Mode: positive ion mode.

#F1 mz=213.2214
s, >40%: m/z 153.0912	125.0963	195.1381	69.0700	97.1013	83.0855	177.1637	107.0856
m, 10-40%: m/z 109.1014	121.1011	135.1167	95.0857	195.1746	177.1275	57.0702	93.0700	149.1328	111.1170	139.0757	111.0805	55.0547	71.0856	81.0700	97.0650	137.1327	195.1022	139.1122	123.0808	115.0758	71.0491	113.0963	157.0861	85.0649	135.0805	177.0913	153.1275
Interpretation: Ion C14H29O+, likely [M+H]+ of C14H28O; structure open. It comes off at 854 s.

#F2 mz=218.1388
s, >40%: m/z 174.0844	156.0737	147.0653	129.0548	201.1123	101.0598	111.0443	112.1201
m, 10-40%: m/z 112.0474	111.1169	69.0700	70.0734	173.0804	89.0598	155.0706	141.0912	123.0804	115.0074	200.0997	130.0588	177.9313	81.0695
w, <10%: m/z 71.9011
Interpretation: The ion is C10H20NO4+. It comes off at 856 s.
Fragment ions: 69.0700: C5H9+; 81.0695: C6H9+; 89.0598: C4H9O2+; 101.0598: C5H9O2+; 111.0443: C6H7O2+; 111.1169: C8H15+; 123.0804: C8H11O+; 129.0548: C6H9O3+; 141.0912: C8H13O2+; 147.0653: C6H11O4+; 155.0706: C8H11O3+; 173.0804: C8H13O4+; 201.1123: C10H17O4+

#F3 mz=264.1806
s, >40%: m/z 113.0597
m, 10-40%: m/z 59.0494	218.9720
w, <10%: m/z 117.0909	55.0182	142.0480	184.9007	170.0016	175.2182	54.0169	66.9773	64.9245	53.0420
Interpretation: Ion C12H26NO5+, likely [M+NH4]+ of C12H22O5; structure open. A better scan would help confirm this. It comes off at 859 s.
Fragment ions: 55.0182: C3H3O+; 59.0494: C3H7O+; 113.0597: C6H9O2+; 117.0909: C6H13O2+

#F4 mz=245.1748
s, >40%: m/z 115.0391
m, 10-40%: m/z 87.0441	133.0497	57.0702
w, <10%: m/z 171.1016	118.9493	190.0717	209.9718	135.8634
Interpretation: Ion C13H25O4+, likely [M+H]+ of C13H24O4; structure open. Likely class: Fatty Acyls. It comes off at 865 s.
Fragment ions: 57.0702: C4H9+; 87.0441: C4H7O2+; 115.0391: C5H7O3+; 133.0497: C5H9O4+; 171.1016: C9H15O3+

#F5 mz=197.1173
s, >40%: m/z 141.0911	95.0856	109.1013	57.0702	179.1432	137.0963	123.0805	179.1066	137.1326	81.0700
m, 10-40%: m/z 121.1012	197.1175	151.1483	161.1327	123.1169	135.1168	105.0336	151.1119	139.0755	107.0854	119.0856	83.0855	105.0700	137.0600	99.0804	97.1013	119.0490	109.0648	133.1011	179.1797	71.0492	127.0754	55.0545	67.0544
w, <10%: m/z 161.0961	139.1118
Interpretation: Ion C11H17O3+, likely [M+H]+ of C11H16O3; structure open. It comes off at 872 s.
Fragment ions: 55.0545: C4H7+; 57.0702: C4H9+; 67.0544: C5H7+; 71.0492: C4H7O+; 81.0700: C6H9+; 83.0855: C6H11+; 95.0856: C7H11+; 97.1013: C7H13+; 99.0804: C6H11O+; 105.0336: C7H5O+; 105.0700: C8H9+; 107.0854: C8H11+; 109.0648: C7H9O+; 109.1013: C8H13+; 119.0490: C8H7O+; 119.0856: C9H11+; 121.1012: C9H13+; 123.0805: C8H11O+; 123.1169: C9H15+; 127.0754: C7H11O2+; 133.1011: C10H13+; 135.1168: C10H15+; 137.0600: C8H9O2+; 137.0963: C9H13O+; 139.0755: C8H11O2+; 139.1118: C9H15O+; 141.0911: C8H13O2+; 151.1119: C10H15O+; 161.0961: C11H13O+; 179.1066: C11H15O2+; 197.1175: C11H17O3+ precursor

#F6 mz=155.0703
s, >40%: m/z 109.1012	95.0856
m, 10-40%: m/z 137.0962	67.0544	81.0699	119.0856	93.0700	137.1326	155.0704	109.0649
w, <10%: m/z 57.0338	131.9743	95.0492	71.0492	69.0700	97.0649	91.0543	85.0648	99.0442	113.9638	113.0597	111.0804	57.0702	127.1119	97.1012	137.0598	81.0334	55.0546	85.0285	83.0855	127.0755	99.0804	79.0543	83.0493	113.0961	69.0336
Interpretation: Ion C8H11O3+, likely [M+H]+ of C8H10O3; structure open. It comes off at 884 s.

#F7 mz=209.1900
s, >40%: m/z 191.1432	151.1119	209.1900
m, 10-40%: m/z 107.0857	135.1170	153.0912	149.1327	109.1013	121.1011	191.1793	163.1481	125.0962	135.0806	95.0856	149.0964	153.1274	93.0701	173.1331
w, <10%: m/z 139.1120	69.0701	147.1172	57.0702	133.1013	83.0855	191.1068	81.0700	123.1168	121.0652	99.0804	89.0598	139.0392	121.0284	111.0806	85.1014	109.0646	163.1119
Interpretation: The ion is C14H25O+. It comes off at 899 s.
Fragment ions: 57.0702: C4H9+; 69.0701: C5H9+; 81.0700: C6H9+; 83.0855: C6H11+; 85.1014: C6H13+; 93.0701: C7H9+; 95.0856: C7H11+; 99.0804: C6H11O+; 107.0857: C8H11+; 109.0646: C7H9O+; 109.1013: C8H13+; 111.0806: C7H11O+; 121.1011: C9H13+; 123.1168: C9H15+; 125.0962: C8H13O+; 135.1170: C10H15+; 139.1120: C9H15O+; 147.1172: C11H15+; 149.1327: C11H17+; 151.1119: C10H15O+; 153.1274: C10H17O+; 163.1481: C12H19+; 191.1793: C14H23+; 209.1900: C14H25O+ precursor

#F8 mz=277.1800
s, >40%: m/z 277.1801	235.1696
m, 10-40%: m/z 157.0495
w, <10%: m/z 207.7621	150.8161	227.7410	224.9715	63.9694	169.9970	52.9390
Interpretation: Best ion formula, uncertain: C17H25O3+. It comes off at 900 s.
Fragment ions: 235.1696: C15H23O2+; 277.1801: C17H25O3+ precursor

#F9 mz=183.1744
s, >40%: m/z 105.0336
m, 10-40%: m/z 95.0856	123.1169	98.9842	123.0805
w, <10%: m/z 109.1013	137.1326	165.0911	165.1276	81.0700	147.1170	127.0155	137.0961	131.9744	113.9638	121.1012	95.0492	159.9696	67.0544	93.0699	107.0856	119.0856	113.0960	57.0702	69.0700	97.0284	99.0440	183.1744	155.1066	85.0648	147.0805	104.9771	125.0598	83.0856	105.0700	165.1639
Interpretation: Ion C12H23O+, likely [M+H]+ of C12H22O; structure open. Much of the strong signal is not assigned to this ion. It comes off at 907 s.

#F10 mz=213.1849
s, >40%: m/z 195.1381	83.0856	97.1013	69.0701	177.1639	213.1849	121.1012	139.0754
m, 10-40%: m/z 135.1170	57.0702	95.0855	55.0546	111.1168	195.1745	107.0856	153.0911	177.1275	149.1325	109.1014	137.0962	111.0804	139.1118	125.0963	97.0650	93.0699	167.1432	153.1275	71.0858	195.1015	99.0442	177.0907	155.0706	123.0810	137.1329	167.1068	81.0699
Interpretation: Ion C13H25O2+, likely [M+H]+ of C13H24O2; structure open. It comes off at 912 s.
Fragment ions: 55.0546: C4H7+; 57.0702: C4H9+; 69.0701: C5H9+; 71.0858: C5H11+; 81.0699: C6H9+; 83.0856: C6H11+; 93.0699: C7H9+; 95.0855: C7H11+; 97.0650: C6H9O+; 97.1013: C7H13+; 99.0442: C5H7O2+; 107.0856: C8H11+; 109.1014: C8H13+; 111.0804: C7H11O+; 111.1168: C8H15+; 125.0963: C8H13O+; 135.1170: C10H15+; 137.1329: C10H17+; 139.1118: C9H15O+; 149.1325: C11H17+; 153.1275: C10H17O+; 167.1432: C11H19O+; 177.1639: C13H21+; 195.1745: C13H23O+; 213.1849: C13H25O2+ precursor

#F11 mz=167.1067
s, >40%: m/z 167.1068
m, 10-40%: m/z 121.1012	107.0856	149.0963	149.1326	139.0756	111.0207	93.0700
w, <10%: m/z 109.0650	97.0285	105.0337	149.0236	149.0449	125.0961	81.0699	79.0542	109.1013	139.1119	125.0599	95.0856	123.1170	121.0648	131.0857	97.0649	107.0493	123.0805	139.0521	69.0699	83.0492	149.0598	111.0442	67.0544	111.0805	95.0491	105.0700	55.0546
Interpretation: Ion C10H15O2+, likely [M+H]+ of C10H14O2; structure open. It comes off at 917 s.
Fragment ions: 55.0546: C4H7+; 67.0544: C5H7+; 69.0699: C5H9+; 79.0542: C6H7+; 81.0699: C6H9+; 83.0492: C5H7O+; 93.0700: C7H9+; 95.0491: C6H7O+; 95.0856: C7H11+; 97.0285: C5H5O2+; 97.0649: C6H9O+; 105.0337: C7H5O+; 105.0700: C8H9+; 107.0493: C7H7O+; 107.0856: C8H11+; 109.0650: C7H9O+; 109.1013: C8H13+; 111.0442: C6H7O2+; 111.0805: C7H11O+; 121.0648: C8H9O+; 121.1012: C9H13+; 123.0805: C8H11O+; 123.1170: C9H15+; 125.0599: C7H9O2+; 125.0961: C8H13O+; 131.0857: C10H11+; 139.0756: C8H11O2+; 139.1119: C9H15O+; 149.0963: C10H13O+; 167.1068: C10H15O2+ precursor

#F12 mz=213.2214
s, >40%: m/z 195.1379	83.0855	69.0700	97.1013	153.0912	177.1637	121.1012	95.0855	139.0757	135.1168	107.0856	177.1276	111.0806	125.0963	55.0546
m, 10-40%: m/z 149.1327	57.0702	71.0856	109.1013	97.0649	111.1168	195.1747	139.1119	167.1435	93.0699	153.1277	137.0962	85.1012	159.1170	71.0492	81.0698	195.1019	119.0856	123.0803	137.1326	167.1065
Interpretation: Ion C14H29O+, likely [M+H]+ of C14H28O; structure open. It comes off at 933 s.

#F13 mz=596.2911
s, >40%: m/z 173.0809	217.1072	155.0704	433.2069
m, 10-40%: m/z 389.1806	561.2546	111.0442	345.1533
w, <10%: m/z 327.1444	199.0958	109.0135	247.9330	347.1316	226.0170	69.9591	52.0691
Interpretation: Ion C26H46NO14+, likely [M+NH4]+ of C26H42O14; structure open. Likely class: Carboxylic acids and derivatives. It comes off at 939 s.
Fragment ions: 109.0135: C2H5O5+; 111.0442: C6H7O2+; 155.0704: C8H11O3+; 173.0809: C8H13O4+; 199.0958: C10H15O4+; 217.1072: C10H17O5+; 327.1444: C16H23O7+; 389.1806: C18H29O9+; 433.2069: C20H33O10+; 561.2546: C26H41O13+
Candidates for C26H42O14 [M+NH4]+, with the chance of each: O=C(O)CCCCC(=O)OCCOCCOC(=O)CCCCC(=O)OCCOCCOC(=O)CCCCC(=O)O (in silico): 0.19; other: 0.81

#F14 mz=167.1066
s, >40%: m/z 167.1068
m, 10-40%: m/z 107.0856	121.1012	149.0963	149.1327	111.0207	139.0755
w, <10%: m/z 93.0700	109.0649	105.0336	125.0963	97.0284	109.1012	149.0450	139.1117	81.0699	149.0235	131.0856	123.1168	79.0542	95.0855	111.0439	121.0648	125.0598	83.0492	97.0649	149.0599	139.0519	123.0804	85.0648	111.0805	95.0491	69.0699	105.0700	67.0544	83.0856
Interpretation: Ion C10H15O2+, likely [M+H]+ of C10H14O2; structure open. It comes off at 959 s.
Fragment ions: 67.0544: C5H7+; 69.0699: C5H9+; 79.0542: C6H7+; 81.0699: C6H9+; 83.0492: C5H7O+; 83.0856: C6H11+; 85.0648: C5H9O+; 93.0700: C7H9+; 95.0491: C6H7O+; 95.0855: C7H11+; 97.0284: C5H5O2+; 97.0649: C6H9O+; 105.0336: C7H5O+; 105.0700: C8H9+; 107.0856: C8H11+; 109.0649: C7H9O+; 109.1012: C8H13+; 111.0439: C6H7O2+; 111.0805: C7H11O+; 121.0648: C8H9O+; 121.1012: C9H13+; 123.0804: C8H11O+; 123.1168: C9H15+; 125.0598: C7H9O2+; 125.0963: C8H13O+; 131.0856: C10H11+; 139.0755: C8H11O2+; 139.1117: C9H15O+; 149.0963: C10H13O+; 167.1068: C10H15O2+ precursor

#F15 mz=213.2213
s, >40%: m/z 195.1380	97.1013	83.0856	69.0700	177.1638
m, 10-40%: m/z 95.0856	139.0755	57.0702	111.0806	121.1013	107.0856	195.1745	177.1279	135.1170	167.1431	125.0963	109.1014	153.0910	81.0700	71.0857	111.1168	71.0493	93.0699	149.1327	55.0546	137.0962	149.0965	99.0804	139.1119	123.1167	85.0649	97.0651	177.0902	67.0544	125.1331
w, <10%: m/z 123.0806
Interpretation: Ion C14H29O+, likely [M+H]+ of C14H28O; structure open. It comes off at 960 s.

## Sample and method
Instrument: Q Exactive HF
Study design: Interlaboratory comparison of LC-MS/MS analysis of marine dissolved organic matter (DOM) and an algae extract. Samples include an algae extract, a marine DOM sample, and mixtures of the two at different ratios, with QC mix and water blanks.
Method: positive mode LC-MS/MS, Q Exactive HF
Run type: blank
Dataset: DOM Interlab-LCMS 2021 - Lab24
